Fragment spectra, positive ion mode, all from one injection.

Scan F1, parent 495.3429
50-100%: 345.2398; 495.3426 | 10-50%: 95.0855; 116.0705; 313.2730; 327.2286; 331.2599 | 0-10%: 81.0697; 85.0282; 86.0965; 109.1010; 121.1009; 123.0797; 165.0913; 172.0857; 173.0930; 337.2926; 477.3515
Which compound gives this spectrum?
Ranked ion formulas (unconfirmed): C27H47N2O6+ 0.30. Small ions: 121.1009 C9H13+, 116.0705 C5H10NO2+, 109.1010 C8H13+, 95.0855 C7H11+, 86.0965 C5H12N+, 85.0282 C4H5O2+, 81.0697 C6H9+. RT 7.0 min.

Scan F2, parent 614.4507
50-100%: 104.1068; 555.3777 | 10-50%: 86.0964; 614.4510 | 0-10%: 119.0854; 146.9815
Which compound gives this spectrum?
Tentatively the lipid LPC O-24:1 (C32H66NO6P, [M+Na]+). Confidence 0.61. RT 7.1 min.
Peaks:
  614.4510: C32H66NNaO6P+ (precursor)
  555.3777: C29H57NaO6P+ (C3H9N lost)
  146.9815: C2H5NaO4P+
  119.0854: C9H11+
  104.1068: C5H14NO+
  86.0964: C5H12N+

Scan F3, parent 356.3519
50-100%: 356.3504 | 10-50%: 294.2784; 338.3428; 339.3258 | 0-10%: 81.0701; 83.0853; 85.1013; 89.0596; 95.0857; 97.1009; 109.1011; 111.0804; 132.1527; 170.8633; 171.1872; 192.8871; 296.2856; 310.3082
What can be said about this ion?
[M+H]+ of C22H45NO2; probably Arachidoyl Ethanolamide, CCCCCCCCCCCCCCCCCCCC(=O)NCCO or a near isomer. Class: Organonitrogen compounds. Confidence 0.85. RT 7.1 min.
Peaks:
  356.3504: C22H46NO2+ (precursor)
  339.3258: C22H43O2+ (NH3 lost)
  338.3428: C22H44NO+ (H2O lost)
  294.2784: C19H36NO+ (C3H10O lost)
  111.0804: C7H11O+
  109.1011: C8H13+
  97.1009: C7H13+
  95.0857: C7H11+
  85.1013: C6H13+
  83.0853: C6H11+
  81.0701: C6H9+
Ranked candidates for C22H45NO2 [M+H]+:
  Arachidoyl Ethanolamide, CCCCCCCCCCCCCCCCCCCC(=O)NCCO: 0.45
  N-(3-hydroxypropyl)nonadecanamide, CCCCCCCCCCCCCCCCCCC(=O)NCCCO: 0.10
  N-(2-hydroxyethyl)-3,7,11,15-tetramethylhexadecanamide, CC(C)CCCC(C)CCCC(C)CCCC(C)CC(=O)NCCO: 0.06
  none of these: 0.39

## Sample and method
Organism or sample type: Homo sapiens
MS platform: Q Exactive
Study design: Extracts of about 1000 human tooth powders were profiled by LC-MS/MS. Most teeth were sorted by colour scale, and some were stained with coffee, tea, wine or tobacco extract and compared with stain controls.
Sample: material: tooth powder; extract: methanol-water (1:1); method: C18 reverse phase, ESI positive, Q Exactive; clinical group: no disease reported
Project: phase2 1000 teeth
